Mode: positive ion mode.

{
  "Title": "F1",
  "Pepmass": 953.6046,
  "peak_list": {"412.286": [12, "C26H38NO3+"], "413.283": 7, "430.299": 8, "467.352": 6, "488.097": 5, "488.298": 100, "489.295": 34, "490.310": 13, "953.601": [15, "C52H86N2NaO12+ precursor"]}
}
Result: Tentative composition C52H86N2NaO12+. A better scan would help confirm this. Elutes at 3.1 min.

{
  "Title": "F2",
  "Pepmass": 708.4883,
  "peak_list": {"121.064": [7, "C8H9O+"], "122.071": 4, "133.085": [12, "C6H13O3+"], "135.116": [4, "C10H15+"], "147.081": [10, "C10H11O+"], "159.119": 3, "163.114": 3, "165.092": 5, "177.113": [4, "C8H17O4+"], "191.110": 3, "209.116": [5, "C12H17O3+"], "221.139": [5, "C10H21O5+"], "233.191": [24, "C16H25O+"], "234.195": 6, "277.215": [5, "C18H29O2+"], "278.218": 6, "579.338": [5, "C28H51O12+"], "691.461": [12, "C36H67O12+ (NH3 lost)"], "692.465": 7, "705.486": 4, "708.489": [100, "C36H70NO12+ precursor"]}
}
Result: Ion C36H70NO12+, likely [M+NH4]+ of C36H66O12; structure open. Elutes at 5.3 min.
Possible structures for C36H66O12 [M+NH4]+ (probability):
- CCCCCCCCc1ccc(OCCOCCOCCOCCOCCOCCOCCOCCOCCOCCOCCO)cc1 (48%)
- Octoxynol-11, CC(C)(C)CC(C)(C)c1ccc(OCCOCCOCCOCCOCCOCCOCCOCCOCCOCCOCCO)cc1 (16%)
- other (36%)

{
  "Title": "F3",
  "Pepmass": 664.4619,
  "peak_list": {"117.091": [2, "C6H13O2+"], "121.064": [10, "C8H9O+"], "133.085": [10, "C6H13O3+"], "134.096": 2, "147.081": [6, "C10H11O+"], "165.094": 4, "177.116": 4, "191.141": 2, "221.136": 3, "233.188": 13, "234.194": 3, "265.161": 3, "277.216": [16, "C18H29O2+"], "278.218": 5, "321.239": 2, "535.310": [4, "C26H47O11+"], "536.304": [2, "C25H46NO11+"], "647.434": [19, "C34H63O11+ (NH3 lost)"], "648.440": 8, "648.529": 3, "649.435": 3, "664.462": [100, "C34H66NO11+ precursor"]}
}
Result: [M+NH4]+ of C34H62O11; best candidate, uncertain: Oxtoxynol-10, CC(C)(C)CC(C)(C)c1ccc(OCCOCCOCCOCCOCCOCCOCCOCCOCCOCCO)cc1. Likely class: Benzene and substituted derivatives. Elutes at 5.4 min.
Possible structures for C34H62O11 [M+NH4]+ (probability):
- Oxtoxynol-10, CC(C)(C)CC(C)(C)c1ccc(OCCOCCOCCOCCOCCOCCOCCOCCOCCOCCO)cc1 (59%)
- CCCCCCCCc1ccc(OCCOCCOCCOCCOCCOCCOCCOCCOCCOCCO)cc1 (10%)
- CCCCCC(C)(C)c1ccc(OCCOCCOCCOCCOCCOCCOCCOCCOCCOCCO)cc1 (4%)
- other (27%)

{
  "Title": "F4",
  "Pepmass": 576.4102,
  "peak_list": {"119.048": [4, "C8H7O+"], "121.065": [9, "C8H9O+"], "133.086": [10, "C6H13O3+ (piece *CCOCCOCCO)"], "147.080": [11, "C10H11O+"], "150.068": 3, "150.098": 3, "163.114": 4, "165.089": 6, "177.114": [10, "C11H15NO+•"], "221.136": 5, "233.190": [17, "C16H25O+ (piece *CCOc1ccc(C(C)(C)CC(C)(C)C)cc1)"], "234.193": 5, "277.216": [15, "C18H29O2+ (piece *CCOCCOc1ccc(C(C)(C)CC(C)(C)C)cc1)"], "309.188": 4, "321.243": 5, "365.264": 5, "447.256": [13, "C22H39O9+ (piece *c1ccc(OCCOCCOCCOCCOCCOCCOCCOCCO)cc1)"], "515.356": [3, "C28H51O8+ (piece *OCCOCCOCCOCCOCCOCCOCCOc1ccc(C(C)(C)CC(C)(C)C)cc1)"], "559.382": [71, "C30H55O9+ (NH3 lost)"], "560.387": 27, "561.393": 4, "576.411": [100, "C30H58NO9+ precursor"]}
}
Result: Likely Anapoe-X-114, CC(C)(C)CC(C)(C)c1ccc(OCCOCCOCCOCCOCCOCCOCCOCCO)cc1 (C30H54O9, [M+NH4]+). Likely class: Benzene and substituted derivatives. Elutes at 5.4 min.
Possible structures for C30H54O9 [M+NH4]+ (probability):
- Anapoe-X-114, CC(C)(C)CC(C)(C)c1ccc(OCCOCCOCCOCCOCCOCCOCCOCCO)cc1 (73%)
- CCCCCCCCc1ccc(OCCOCCOCCOCCOCCOCCOCCOCCO)cc1 (4%)
- other (23%)

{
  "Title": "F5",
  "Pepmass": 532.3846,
  "peak_list": {"121.065": [9, "C8H9O+"], "133.086": 9, "135.082": 4, "147.080": [7, "C10H11O+"], "165.090": 8, "177.115": 9, "233.189": [23, "C16H25O+"], "234.192": 7, "253.140": 4, "277.214": 18, "278.220": 8, "321.242": 8, "359.209": 4, "403.234": [31, "C20H35O8+"], "404.233": 11, "405.232": 4, "515.358": [91, "C28H51O8+ (NH3 lost)"], "516.360": 36, "517.361": 9, "518.363": 4, "532.383": [100, "C28H54NO8+ precursor"]}
}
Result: Tentative composition C28H54NO8+. This ion alone may not settle the call. Elutes at 5.5 min.

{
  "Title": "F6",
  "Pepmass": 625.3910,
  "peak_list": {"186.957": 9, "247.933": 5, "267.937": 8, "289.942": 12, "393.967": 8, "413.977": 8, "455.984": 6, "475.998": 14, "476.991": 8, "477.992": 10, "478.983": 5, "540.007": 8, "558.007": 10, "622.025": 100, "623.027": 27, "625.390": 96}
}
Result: Tentative composition C34H57O10+. This spectrum alone may not be enough to confirm it. Some main peaks are unassigned, so the spectrum may be mixed. Elutes at 5.5 min.

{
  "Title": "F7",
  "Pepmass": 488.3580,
  "peak_list": {"119.085": [5, "C9H11+"], "121.064": [19, "C8H9O+"], "133.089": 10, "135.089": 6, "147.082": 9, "149.096": [5, "C10H13O+"], "159.115": 6, "165.090": [12, "C10H13O2+"], "177.116": 7, "209.117": [12, "C12H17O3+"], "233.190": [31, "C16H25O+ (piece *CCOc1ccc(C(C)(C)CC(C)(C)C)cc1)"], "234.196": 6, "253.142": [4, "C14H21O4+"], "271.155": [4, "C14H23O5+"], "277.214": 14, "315.181": [5, "C16H27O6+"], "321.238": 8, "359.207": [75, "C18H31O7+ (piece *c1ccc(OCCOCCOCCOCCOCCOCCO)cc1)"], "360.207": 16, "383.275": 4, "471.330": [100, "C26H47O7+ (NH3 lost)"], "472.334": 45, "473.334": 5, "488.357": [50, "C26H50NO7+ precursor"]}
}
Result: Likely CC(C)(C)CC(C)(C)c1ccc(OCCOCCOCCOCCOCCOCCO)cc1 (C26H46O7, [M+NH4]+). Likely class: Benzene and substituted derivatives. Elutes at 5.5 min.
Possible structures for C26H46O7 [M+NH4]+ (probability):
- CC(C)(C)CC(C)(C)c1ccc(OCCOCCOCCOCCOCCOCCO)cc1 (75%)
- other (25%)

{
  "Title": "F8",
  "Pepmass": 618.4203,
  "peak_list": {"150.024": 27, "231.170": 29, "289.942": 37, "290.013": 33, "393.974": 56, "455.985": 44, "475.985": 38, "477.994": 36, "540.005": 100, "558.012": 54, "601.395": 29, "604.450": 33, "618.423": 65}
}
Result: The ion is C32H60NO10+. A better scan would help confirm this. Some main peaks are unassigned, so the spectrum may be mixed. Elutes at 6.6 min.

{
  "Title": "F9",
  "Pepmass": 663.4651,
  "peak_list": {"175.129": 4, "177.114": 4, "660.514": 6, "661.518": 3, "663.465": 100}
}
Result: The ion is C33H68NaO11+. This ion alone may not settle the call. Elutes at 7.0 min.

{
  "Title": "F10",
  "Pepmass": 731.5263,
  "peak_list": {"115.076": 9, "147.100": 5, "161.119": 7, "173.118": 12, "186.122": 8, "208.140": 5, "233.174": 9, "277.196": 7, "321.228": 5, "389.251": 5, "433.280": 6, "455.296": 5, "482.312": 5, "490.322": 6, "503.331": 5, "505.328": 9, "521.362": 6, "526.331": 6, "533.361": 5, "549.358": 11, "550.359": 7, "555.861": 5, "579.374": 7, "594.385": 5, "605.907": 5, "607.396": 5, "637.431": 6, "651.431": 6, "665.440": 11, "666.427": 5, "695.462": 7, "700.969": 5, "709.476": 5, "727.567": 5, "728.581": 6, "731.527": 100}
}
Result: Tentative composition C38H76NaO11+. This ion alone may not settle the call. Elutes at 9.1 min.

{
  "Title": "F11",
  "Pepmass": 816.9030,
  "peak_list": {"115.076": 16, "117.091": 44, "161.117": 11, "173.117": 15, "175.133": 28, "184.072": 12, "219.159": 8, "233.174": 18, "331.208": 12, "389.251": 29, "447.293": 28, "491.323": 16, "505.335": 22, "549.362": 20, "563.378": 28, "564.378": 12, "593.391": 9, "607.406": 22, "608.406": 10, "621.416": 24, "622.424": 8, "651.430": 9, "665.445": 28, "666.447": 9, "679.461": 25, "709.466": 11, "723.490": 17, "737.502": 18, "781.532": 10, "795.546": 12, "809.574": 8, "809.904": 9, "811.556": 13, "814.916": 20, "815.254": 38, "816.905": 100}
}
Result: Low-mass fragments fit 117.091 C6H13O2+, 115.076 C6H11O2+. Elutes at 9.8 min.

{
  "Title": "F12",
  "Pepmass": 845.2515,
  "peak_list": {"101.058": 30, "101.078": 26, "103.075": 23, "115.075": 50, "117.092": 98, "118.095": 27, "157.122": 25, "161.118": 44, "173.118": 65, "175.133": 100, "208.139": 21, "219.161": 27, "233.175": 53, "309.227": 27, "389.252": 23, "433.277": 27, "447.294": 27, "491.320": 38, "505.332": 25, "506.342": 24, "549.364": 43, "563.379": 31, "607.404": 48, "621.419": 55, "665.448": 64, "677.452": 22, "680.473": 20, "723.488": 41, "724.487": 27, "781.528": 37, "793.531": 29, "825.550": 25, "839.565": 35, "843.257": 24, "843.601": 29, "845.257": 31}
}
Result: Low-mass fragments fit 117.092 C6H13O2+. Elutes at 10.0 min.

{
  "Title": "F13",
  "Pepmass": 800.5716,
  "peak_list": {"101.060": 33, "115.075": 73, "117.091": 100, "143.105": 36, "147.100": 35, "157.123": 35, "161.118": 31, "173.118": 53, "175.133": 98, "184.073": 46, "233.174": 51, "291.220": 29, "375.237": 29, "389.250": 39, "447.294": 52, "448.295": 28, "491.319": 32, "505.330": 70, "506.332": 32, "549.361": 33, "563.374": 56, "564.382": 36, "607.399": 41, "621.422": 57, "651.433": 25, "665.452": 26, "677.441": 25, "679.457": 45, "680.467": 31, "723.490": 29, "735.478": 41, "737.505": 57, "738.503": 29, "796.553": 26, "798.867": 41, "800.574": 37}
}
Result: Low-mass fragments fit 157.123 C9H17O2+, 101.060 C5H9O2+. Elutes at 10.2 min.

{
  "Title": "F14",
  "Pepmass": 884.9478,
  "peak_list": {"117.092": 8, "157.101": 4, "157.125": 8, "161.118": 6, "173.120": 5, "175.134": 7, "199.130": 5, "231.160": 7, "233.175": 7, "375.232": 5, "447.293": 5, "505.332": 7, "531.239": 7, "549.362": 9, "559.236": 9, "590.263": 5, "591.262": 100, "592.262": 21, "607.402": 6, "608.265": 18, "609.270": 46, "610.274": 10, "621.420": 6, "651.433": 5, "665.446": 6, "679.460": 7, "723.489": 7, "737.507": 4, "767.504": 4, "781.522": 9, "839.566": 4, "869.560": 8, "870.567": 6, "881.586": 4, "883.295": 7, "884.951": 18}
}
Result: Low-mass fragments fit 117.092 C6H13O2+. Elutes at 11.3 min.

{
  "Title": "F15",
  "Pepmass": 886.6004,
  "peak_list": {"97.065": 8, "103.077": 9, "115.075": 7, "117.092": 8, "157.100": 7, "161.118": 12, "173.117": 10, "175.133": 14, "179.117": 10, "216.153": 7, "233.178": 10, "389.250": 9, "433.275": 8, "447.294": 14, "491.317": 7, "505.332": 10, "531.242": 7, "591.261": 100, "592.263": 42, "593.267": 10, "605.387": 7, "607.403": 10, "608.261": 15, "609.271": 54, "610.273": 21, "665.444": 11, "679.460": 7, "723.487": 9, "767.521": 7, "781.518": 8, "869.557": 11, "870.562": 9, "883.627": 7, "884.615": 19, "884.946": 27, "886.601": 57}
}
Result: Low-mass fragments fit 117.092 C6H13O2+. Elutes at 11.3 min.

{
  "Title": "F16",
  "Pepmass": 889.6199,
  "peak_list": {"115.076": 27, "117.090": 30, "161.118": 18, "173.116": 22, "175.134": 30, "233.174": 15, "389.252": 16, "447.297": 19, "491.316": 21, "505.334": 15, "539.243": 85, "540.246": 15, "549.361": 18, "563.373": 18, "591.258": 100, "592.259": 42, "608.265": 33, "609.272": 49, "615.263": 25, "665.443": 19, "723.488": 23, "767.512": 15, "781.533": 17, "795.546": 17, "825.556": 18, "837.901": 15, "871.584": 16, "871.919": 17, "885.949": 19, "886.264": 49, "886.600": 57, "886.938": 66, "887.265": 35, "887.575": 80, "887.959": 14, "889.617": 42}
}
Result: Low-mass fragments fit 115.076 C6H11O2+. Elutes at 11.4 min.

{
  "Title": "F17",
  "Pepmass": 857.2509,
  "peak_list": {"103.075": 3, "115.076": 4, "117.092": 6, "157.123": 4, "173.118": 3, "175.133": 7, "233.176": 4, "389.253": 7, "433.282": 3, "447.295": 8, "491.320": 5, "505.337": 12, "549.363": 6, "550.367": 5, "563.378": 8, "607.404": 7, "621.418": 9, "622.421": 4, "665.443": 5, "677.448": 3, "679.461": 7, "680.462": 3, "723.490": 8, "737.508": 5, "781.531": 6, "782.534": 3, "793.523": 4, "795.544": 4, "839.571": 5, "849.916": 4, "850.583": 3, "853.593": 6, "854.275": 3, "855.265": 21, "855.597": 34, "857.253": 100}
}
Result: Low-mass fragments fit 157.123 C9H17O2+, 115.076 C6H11O2+. Elutes at 11.9 min.

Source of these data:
Organism or sample type: Cyanobacteria
MS platform: maXis
Title: Cyanobacteria Plate 32 33 34
MassIVE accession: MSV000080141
